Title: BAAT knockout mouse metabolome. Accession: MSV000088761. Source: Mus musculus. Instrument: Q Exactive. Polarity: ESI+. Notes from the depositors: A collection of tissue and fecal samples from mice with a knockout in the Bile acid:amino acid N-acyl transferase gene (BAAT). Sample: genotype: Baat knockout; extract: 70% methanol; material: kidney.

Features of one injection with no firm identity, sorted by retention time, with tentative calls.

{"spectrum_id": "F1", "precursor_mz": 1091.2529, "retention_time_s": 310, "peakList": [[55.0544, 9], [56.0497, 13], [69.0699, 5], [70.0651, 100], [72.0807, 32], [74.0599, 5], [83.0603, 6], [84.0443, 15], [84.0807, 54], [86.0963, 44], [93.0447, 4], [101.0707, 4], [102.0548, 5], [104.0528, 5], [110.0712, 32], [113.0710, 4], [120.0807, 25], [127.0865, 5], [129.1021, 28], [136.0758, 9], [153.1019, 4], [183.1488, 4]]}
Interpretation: By mass alone: 136.0758 C8H10NO+, 129.1021 C6H13N2O+, 120.0807 C8H10N+, 110.0712 C5H8N3+, 102.0548 C4H8NO2+, 86.0963 C5H12N+, 84.0807 C5H10N+, 84.0443 C4H6NO+, 83.0603 C4H7N2+, 72.0807 C4H10N+, 70.0651 C4H8N+, 56.0497 C3H6N+, 55.0544 C4H7+.

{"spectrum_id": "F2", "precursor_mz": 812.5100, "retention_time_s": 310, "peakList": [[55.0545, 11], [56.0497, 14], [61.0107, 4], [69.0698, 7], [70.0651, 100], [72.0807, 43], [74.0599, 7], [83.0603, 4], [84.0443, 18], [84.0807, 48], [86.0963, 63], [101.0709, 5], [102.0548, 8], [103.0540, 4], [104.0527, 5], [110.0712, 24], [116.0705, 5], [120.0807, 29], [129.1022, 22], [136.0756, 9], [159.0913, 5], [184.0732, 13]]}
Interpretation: By mass alone: 136.0756 C8H10NO+, 129.1022 C6H13N2O+, 120.0807 C8H10N+, 116.0705 C5H10NO2+, 110.0712 C5H8N3+, 102.0548 C4H8NO2+, 101.0709 C4H9N2O+, 86.0963 C5H12N+, 84.0807 C5H10N+, 84.0443 C4H6NO+, 74.0599 C3H8NO+, 72.0807 C4H10N+, 70.0651 C4H8N+, 69.0698 C5H9+, 56.0497 C3H6N+, 55.0545 C4H7+.

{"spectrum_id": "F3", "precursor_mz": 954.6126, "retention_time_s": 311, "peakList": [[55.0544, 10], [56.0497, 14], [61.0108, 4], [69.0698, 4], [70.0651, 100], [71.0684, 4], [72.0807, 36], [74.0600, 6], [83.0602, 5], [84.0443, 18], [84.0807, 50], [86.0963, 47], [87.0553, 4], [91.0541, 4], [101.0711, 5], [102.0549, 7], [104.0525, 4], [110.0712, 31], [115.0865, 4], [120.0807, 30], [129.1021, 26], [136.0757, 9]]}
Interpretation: By mass alone: 136.0757 C8H10NO+, 129.1021 C6H13N2O+, 120.0807 C8H10N+, 110.0712 C5H8N3+, 102.0549 C4H8NO2+, 86.0963 C5H12N+, 84.0807 C5H10N+, 84.0443 C4H6NO+, 83.0602 C4H7N2+, 74.0600 C3H8NO+, 72.0807 C4H10N+, 70.0651 C4H8N+, 56.0497 C3H6N+, 55.0544 C4H7+.

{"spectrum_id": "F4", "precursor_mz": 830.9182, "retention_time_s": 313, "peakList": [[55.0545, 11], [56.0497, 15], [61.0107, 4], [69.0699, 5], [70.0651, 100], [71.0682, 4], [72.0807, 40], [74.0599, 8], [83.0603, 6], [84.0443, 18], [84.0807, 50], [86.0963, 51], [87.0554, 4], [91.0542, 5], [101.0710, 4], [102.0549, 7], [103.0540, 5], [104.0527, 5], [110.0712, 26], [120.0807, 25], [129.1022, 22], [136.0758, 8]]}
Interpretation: By mass alone: 136.0758 C8H10NO+, 129.1022 C6H13N2O+, 120.0807 C8H10N+, 110.0712 C5H8N3+, 102.0549 C4H8NO2+, 86.0963 C5H12N+, 84.0807 C5H10N+, 84.0443 C4H6NO+, 83.0603 C4H7N2+, 74.0599 C3H8NO+, 72.0807 C4H10N+, 70.0651 C4H8N+, 56.0497 C3H6N+, 55.0545 C4H7+.

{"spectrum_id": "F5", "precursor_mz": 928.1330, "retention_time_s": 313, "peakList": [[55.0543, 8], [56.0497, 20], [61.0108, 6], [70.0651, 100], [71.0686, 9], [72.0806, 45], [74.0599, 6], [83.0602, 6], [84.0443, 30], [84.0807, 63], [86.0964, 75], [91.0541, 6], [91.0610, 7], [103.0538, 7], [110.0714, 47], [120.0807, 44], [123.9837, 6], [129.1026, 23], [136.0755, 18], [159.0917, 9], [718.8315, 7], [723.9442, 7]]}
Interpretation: By mass alone: 159.0917 C10H11N2+, 136.0755 C8H10NO+, 129.1026 C6H13N2O+, 120.0807 C8H10N+, 110.0714 C5H8N3+, 103.0538 C8H7+, 91.0541 C7H7+, 86.0964 C5H12N+, 84.0807 C5H10N+, 84.0443 C4H6NO+, 83.0602 C4H7N2+, 74.0599 C3H8NO+, 72.0806 C4H10N+, 70.0651 C4H8N+, 56.0497 C3H6N+, 55.0543 C4H7+.

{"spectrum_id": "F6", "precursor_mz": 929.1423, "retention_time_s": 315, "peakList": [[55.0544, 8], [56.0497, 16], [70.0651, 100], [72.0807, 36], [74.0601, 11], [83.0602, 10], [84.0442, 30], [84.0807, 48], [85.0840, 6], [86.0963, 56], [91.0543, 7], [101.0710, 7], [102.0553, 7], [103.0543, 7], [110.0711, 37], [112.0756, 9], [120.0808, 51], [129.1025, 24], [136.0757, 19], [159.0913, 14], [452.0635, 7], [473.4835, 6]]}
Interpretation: By mass alone: 159.0913 C10H11N2+, 136.0757 C8H10NO+, 129.1025 C6H13N2O+, 120.0808 C8H10N+, 112.0756 C6H10NO+, 110.0711 C5H8N3+, 103.0543 C8H7+, 102.0553 C4H8NO2+, 101.0710 C4H9N2O+, 91.0543 C7H7+, 86.0963 C5H12N+, 84.0807 C5H10N+, 84.0442 C4H6NO+, 83.0602 C4H7N2+, 74.0601 C3H8NO+, 72.0807 C4H10N+, 70.0651 C4H8N+, 56.0497 C3H6N+, 55.0544 C4H7+.

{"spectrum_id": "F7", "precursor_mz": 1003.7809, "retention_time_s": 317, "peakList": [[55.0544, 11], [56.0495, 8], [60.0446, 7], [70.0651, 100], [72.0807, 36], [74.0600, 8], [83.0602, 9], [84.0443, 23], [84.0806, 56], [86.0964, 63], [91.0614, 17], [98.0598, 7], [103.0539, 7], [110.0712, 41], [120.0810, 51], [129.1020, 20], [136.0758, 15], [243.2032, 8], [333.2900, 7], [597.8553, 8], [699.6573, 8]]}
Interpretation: By mass alone: 136.0758 C8H10NO+, 129.1020 C6H13N2O+, 120.0810 C8H10N+, 110.0712 C5H8N3+, 103.0539 C8H7+, 98.0598 C5H8NO+, 86.0964 C5H12N+, 84.0806 C5H10N+, 84.0443 C4H6NO+, 83.0602 C4H7N2+, 74.0600 C3H8NO+, 72.0807 C4H10N+, 70.0651 C4H8N+, 60.0446 C2H6NO+, 56.0495 C3H6N+, 55.0544 C4H7+.

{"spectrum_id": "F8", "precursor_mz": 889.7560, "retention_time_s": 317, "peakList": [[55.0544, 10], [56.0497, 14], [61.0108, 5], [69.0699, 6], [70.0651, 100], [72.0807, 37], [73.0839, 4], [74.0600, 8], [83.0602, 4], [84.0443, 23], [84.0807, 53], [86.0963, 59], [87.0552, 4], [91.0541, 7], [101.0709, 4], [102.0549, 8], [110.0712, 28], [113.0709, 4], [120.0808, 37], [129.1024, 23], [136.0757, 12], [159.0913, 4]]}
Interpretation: By mass alone: 136.0757 C8H10NO+, 129.1024 C6H13N2O+, 120.0808 C8H10N+, 110.0712 C5H8N3+, 102.0549 C4H8NO2+, 91.0541 C7H7+, 86.0963 C5H12N+, 84.0807 C5H10N+, 84.0443 C4H6NO+, 74.0600 C3H8NO+, 72.0807 C4H10N+, 70.0651 C4H8N+, 69.0699 C5H9+, 56.0497 C3H6N+, 55.0544 C4H7+.

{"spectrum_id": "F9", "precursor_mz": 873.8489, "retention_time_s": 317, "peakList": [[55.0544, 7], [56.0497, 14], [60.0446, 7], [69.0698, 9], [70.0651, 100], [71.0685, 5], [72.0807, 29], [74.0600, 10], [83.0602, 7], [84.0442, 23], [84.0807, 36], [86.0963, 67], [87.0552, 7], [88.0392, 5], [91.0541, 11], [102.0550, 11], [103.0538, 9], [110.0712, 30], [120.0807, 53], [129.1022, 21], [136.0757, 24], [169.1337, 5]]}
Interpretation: By mass alone: 169.1337 C9H17N2O+, 136.0757 C8H10NO+, 129.1022 C6H13N2O+, 120.0807 C8H10N+, 110.0712 C5H8N3+, 103.0538 C8H7+, 102.0550 C4H8NO2+, 91.0541 C7H7+, 88.0392 C3H6NO2+, 87.0552 C3H7N2O+, 86.0963 C5H12N+, 84.0807 C5H10N+, 84.0442 C4H6NO+, 83.0602 C4H7N2+, 74.0600 C3H8NO+, 72.0807 C4H10N+, 70.0651 C4H8N+, 69.0698 C5H9+, 60.0446 C2H6NO+, 56.0497 C3H6N+, 55.0544 C4H7+.

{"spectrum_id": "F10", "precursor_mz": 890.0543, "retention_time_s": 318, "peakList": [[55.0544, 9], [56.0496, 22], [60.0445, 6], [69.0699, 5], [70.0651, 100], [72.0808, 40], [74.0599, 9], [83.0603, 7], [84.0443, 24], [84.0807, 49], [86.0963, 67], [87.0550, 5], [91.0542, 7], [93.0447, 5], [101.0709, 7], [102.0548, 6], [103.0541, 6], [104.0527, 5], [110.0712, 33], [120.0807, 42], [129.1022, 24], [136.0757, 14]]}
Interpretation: By mass alone: 136.0757 C8H10NO+, 129.1022 C6H13N2O+, 120.0807 C8H10N+, 110.0712 C5H8N3+, 103.0541 C8H7+, 102.0548 C4H8NO2+, 101.0709 C4H9N2O+, 91.0542 C7H7+, 87.0550 C3H7N2O+, 86.0963 C5H12N+, 84.0807 C5H10N+, 84.0443 C4H6NO+, 83.0603 C4H7N2+, 74.0599 C3H8NO+, 72.0808 C4H10N+, 70.0651 C4H8N+, 69.0699 C5H9+, 60.0445 C2H6NO+, 56.0496 C3H6N+, 55.0544 C4H7+.

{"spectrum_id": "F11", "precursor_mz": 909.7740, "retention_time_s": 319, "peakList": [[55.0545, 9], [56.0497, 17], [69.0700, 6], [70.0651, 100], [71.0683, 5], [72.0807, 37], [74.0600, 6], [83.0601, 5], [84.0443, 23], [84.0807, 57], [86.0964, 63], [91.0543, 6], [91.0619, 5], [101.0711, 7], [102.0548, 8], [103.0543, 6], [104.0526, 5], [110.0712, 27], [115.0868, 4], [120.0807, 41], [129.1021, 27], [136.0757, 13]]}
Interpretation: By mass alone: 136.0757 C8H10NO+, 129.1021 C6H13N2O+, 120.0807 C8H10N+, 110.0712 C5H8N3+, 103.0543 C8H7+, 102.0548 C4H8NO2+, 101.0711 C4H9N2O+, 91.0543 C7H7+, 86.0964 C5H12N+, 84.0807 C5H10N+, 84.0443 C4H6NO+, 83.0601 C4H7N2+, 74.0600 C3H8NO+, 72.0807 C4H10N+, 70.0651 C4H8N+, 69.0700 C5H9+, 56.0497 C3H6N+, 55.0545 C4H7+.

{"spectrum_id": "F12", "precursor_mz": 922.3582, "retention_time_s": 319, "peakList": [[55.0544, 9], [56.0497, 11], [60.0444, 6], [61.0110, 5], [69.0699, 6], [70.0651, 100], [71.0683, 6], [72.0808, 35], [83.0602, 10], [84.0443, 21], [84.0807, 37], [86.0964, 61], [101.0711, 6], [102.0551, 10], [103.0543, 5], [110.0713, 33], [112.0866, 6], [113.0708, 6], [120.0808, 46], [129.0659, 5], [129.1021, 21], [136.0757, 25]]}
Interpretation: By mass alone: 136.0757 C8H10NO+, 129.1021 C6H13N2O+, 129.0659 C5H9N2O2+, 120.0808 C8H10N+, 113.0708 C5H9N2O+, 112.0866 C5H10N3+, 110.0713 C5H8N3+, 103.0543 C8H7+, 102.0551 C4H8NO2+, 101.0711 C4H9N2O+, 86.0964 C5H12N+, 84.0807 C5H10N+, 84.0443 C4H6NO+, 83.0602 C4H7N2+, 72.0808 C4H10N+, 70.0651 C4H8N+, 69.0699 C5H9+, 60.0444 C2H6NO+, 56.0497 C3H6N+, 55.0544 C4H7+.

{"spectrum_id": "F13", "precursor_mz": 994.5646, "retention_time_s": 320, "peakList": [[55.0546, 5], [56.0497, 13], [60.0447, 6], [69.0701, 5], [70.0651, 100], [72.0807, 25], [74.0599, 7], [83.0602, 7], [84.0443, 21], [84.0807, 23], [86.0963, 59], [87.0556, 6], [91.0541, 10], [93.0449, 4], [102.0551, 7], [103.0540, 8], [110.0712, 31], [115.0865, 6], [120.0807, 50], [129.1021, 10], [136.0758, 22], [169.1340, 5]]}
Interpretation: By mass alone: 169.1340 C9H17N2O+, 136.0758 C8H10NO+, 129.1021 C6H13N2O+, 120.0807 C8H10N+, 115.0865 C5H11N2O+, 110.0712 C5H8N3+, 103.0540 C8H7+, 102.0551 C4H8NO2+, 91.0541 C7H7+, 87.0556 C3H7N2O+, 86.0963 C5H12N+, 84.0807 C5H10N+, 84.0443 C4H6NO+, 83.0602 C4H7N2+, 74.0599 C3H8NO+, 72.0807 C4H10N+, 70.0651 C4H8N+, 69.0701 C5H9+, 60.0447 C2H6NO+, 56.0497 C3H6N+, 55.0546 C4H7+.

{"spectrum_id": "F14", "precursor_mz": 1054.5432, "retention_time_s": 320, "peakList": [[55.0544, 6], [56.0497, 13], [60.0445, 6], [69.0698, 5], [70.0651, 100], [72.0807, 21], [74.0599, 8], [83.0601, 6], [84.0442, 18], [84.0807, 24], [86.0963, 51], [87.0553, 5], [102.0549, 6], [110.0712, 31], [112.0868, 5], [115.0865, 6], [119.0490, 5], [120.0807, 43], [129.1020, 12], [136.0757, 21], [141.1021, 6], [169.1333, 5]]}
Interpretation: By mass alone: 141.1021 C7H13N2O+, 136.0757 C8H10NO+, 129.1020 C6H13N2O+, 120.0807 C8H10N+, 115.0865 C5H11N2O+, 112.0868 C5H10N3+, 110.0712 C5H8N3+, 102.0549 C4H8NO2+, 87.0553 C3H7N2O+, 86.0963 C5H12N+, 84.0807 C5H10N+, 84.0442 C4H6NO+, 83.0601 C4H7N2+, 74.0599 C3H8NO+, 72.0807 C4H10N+, 70.0651 C4H8N+, 60.0445 C2H6NO+, 56.0497 C3H6N+, 55.0544 C4H7+.

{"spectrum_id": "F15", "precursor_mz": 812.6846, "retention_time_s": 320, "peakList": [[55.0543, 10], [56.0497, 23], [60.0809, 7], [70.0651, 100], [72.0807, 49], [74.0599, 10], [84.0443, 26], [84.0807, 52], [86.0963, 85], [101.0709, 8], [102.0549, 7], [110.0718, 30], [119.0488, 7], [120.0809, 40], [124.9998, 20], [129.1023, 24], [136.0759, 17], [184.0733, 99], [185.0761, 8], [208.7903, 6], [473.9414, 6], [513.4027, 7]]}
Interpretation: By mass alone: 136.0759 C8H10NO+, 129.1023 C6H13N2O+, 120.0809 C8H10N+, 102.0549 C4H8NO2+, 101.0709 C4H9N2O+, 86.0963 C5H12N+, 84.0807 C5H10N+, 84.0443 C4H6NO+, 74.0599 C3H8NO+, 72.0807 C4H10N+, 70.0651 C4H8N+, 60.0809 C3H10N+, 56.0497 C3H6N+, 55.0543 C4H7+.

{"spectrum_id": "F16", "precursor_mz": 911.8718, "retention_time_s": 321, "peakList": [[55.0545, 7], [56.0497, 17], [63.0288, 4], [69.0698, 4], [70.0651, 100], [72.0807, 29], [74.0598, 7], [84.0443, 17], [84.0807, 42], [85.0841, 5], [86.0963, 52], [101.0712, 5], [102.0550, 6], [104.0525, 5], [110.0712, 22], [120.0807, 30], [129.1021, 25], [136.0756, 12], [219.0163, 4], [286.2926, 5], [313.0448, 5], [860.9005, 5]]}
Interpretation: By mass alone: 136.0756 C8H10NO+, 129.1021 C6H13N2O+, 120.0807 C8H10N+, 110.0712 C5H8N3+, 102.0550 C4H8NO2+, 86.0963 C5H12N+, 84.0807 C5H10N+, 84.0443 C4H6NO+, 74.0598 C3H8NO+, 72.0807 C4H10N+, 70.0651 C4H8N+, 56.0497 C3H6N+, 55.0545 C4H7+.

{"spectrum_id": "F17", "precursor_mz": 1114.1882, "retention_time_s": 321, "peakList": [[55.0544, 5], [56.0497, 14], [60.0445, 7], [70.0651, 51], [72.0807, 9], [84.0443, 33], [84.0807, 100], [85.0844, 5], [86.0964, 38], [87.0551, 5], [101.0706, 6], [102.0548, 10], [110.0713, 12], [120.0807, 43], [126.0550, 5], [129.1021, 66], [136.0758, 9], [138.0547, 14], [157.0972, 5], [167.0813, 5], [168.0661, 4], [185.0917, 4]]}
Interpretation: By mass alone: 167.0813 C8H11N2O2+, 138.0547 C7H8NO2+, 136.0758 C8H10NO+, 129.1021 C6H13N2O+, 120.0807 C8H10N+, 110.0713 C5H8N3+, 102.0548 C4H8NO2+, 101.0706 C4H9N2O+, 86.0964 C5H12N+, 84.0807 C5H10N+, 84.0443 C4H6NO+, 72.0807 C4H10N+, 70.0651 C4H8N+, 60.0445 C2H6NO+, 56.0497 C3H6N+.

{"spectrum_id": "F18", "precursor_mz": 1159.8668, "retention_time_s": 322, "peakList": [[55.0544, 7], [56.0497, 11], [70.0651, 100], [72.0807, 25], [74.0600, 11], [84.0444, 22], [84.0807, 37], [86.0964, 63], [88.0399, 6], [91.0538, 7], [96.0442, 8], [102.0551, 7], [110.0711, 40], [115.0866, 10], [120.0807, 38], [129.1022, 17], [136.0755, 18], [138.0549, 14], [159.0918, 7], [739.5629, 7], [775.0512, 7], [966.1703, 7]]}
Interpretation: By mass alone: 159.0918 C10H11N2+, 138.0549 C7H8NO2+, 136.0755 C8H10NO+, 129.1022 C6H13N2O+, 120.0807 C8H10N+, 115.0866 C5H11N2O+, 110.0711 C5H8N3+, 102.0551 C4H8NO2+, 96.0442 C5H6NO+, 91.0538 C7H7+, 86.0964 C5H12N+, 84.0807 C5H10N+, 84.0444 C4H6NO+, 74.0600 C3H8NO+, 72.0807 C4H10N+, 70.0651 C4H8N+, 56.0497 C3H6N+, 55.0544 C4H7+.

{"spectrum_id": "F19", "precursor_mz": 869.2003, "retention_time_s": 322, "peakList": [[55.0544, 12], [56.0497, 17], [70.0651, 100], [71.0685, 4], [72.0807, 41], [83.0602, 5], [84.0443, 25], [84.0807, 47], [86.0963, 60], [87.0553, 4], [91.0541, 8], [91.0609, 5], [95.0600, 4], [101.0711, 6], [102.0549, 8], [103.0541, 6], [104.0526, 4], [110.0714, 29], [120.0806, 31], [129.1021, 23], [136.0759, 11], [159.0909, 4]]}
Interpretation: By mass alone: 136.0759 C8H10NO+, 129.1021 C6H13N2O+, 120.0806 C8H10N+, 110.0714 C5H8N3+, 103.0541 C8H7+, 102.0549 C4H8NO2+, 101.0711 C4H9N2O+, 91.0541 C7H7+, 86.0963 C5H12N+, 84.0807 C5H10N+, 84.0443 C4H6NO+, 83.0602 C4H7N2+, 72.0807 C4H10N+, 70.0651 C4H8N+, 56.0497 C3H6N+, 55.0544 C4H7+.

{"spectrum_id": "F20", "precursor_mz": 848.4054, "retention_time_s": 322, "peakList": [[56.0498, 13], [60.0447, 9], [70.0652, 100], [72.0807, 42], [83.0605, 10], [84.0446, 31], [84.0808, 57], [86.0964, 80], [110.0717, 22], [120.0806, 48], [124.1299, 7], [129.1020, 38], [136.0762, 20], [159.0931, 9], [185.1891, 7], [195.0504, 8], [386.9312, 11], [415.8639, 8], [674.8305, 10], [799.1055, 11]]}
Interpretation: By mass alone: 136.0762 C8H10NO+, 129.1020 C6H13N2O+, 120.0806 C8H10N+, 86.0964 C5H12N+, 84.0808 C5H10N+, 84.0446 C4H6NO+, 83.0605 C4H7N2+, 72.0807 C4H10N+, 70.0652 C4H8N+, 60.0447 C2H6NO+, 56.0498 C3H6N+.

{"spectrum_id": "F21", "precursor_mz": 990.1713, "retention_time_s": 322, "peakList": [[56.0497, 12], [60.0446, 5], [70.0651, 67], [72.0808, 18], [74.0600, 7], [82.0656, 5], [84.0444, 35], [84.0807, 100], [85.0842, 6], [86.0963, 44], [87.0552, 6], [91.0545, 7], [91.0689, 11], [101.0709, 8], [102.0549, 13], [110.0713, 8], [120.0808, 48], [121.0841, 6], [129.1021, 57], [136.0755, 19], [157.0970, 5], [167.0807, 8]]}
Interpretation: By mass alone: 136.0755 C8H10NO+, 129.1021 C6H13N2O+, 120.0808 C8H10N+, 110.0713 C5H8N3+, 102.0549 C4H8NO2+, 101.0709 C4H9N2O+, 91.0545 C7H7+, 87.0552 C3H7N2O+, 86.0963 C5H12N+, 84.0807 C5H10N+, 84.0444 C4H6NO+, 74.0600 C3H8NO+, 72.0808 C4H10N+, 70.0651 C4H8N+, 56.0497 C3H6N+.

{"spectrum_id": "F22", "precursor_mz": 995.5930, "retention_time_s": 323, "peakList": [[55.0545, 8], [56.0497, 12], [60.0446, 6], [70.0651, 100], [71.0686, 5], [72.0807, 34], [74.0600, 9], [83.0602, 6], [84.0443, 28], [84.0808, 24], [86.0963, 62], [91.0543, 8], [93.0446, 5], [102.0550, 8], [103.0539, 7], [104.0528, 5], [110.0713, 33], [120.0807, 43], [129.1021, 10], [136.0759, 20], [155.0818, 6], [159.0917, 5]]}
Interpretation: C50H79N10O11+; most likely C50H78N10O11 as [M+H]+. No structure assigned.
Peak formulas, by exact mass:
159.0917 C10H11N2+
155.0818 C7H11N2O2+
136.0759 C8H10NO+
129.1021 C6H13N2O+
120.0807 C8H10N+
110.0713 C5H8N3+
103.0539 C8H7+
102.0550 C4H8NO2+
93.0446 C5H5N2+
91.0543 C7H7+
86.0963 C5H12N+
84.0808 C5H10N+
84.0443 C4H6NO+
83.0602 C4H7N2+
74.0600 C3H8NO+
72.0807 C4H10N+
70.0651 C4H8N+
60.0446 C2H6NO+
56.0497 C3H6N+
55.0545 C4H7+
